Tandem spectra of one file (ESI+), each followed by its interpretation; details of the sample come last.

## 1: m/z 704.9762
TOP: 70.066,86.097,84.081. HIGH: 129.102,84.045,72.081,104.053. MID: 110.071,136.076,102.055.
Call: Fragments with one fitting formula: 136.076 C8H10NO+, 129.102 C6H13N2O+, 110.071 C5H8N3+, 102.055 C4H8NO2+, 86.097 C5H12N+, 84.081 C5H10N+, 84.045 C4H6NO+, 72.081 C4H10N+, 70.066 C4H8N+. Possible markers: 136.076 (tyrosine immonium), 110.071 (histidine immonium), 86.097 (leucine or isoleucine immonium). No confident formula. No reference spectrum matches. tR 4.3 min.

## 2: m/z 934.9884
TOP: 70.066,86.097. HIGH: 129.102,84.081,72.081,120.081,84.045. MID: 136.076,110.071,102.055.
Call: Fragments with one fitting formula: 136.076 C8H10NO+, 129.102 C6H13N2O+, 120.081 C8H10N+, 110.071 C5H8N3+, 102.055 C4H8NO2+, 86.097 C5H12N+, 84.081 C5H10N+, 84.045 C4H6NO+, 72.081 C4H10N+, 70.066 C4H8N+. Possible markers: 136.076 (tyrosine immonium), 120.081 (phenylalanine immonium), 110.071 (histidine immonium). No confident formula. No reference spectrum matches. tR 4.0 min.

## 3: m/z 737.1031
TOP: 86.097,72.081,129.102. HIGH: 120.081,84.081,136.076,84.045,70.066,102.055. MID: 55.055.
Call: Fragments with one fitting formula: 136.076 C8H10NO+, 129.102 C6H13N2O+, 120.081 C8H10N+, 102.055 C4H8NO2+, 86.097 C5H12N+, 84.081 C5H10N+, 84.045 C4H6NO+, 72.081 C4H10N+, 70.066 C4H8N+, 55.055 C4H7+. Possible markers: 136.076 (tyrosine immonium), 120.081 (phenylalanine immonium), 86.097 (leucine or isoleucine immonium). No confident formula. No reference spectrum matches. tR 4.3 min.
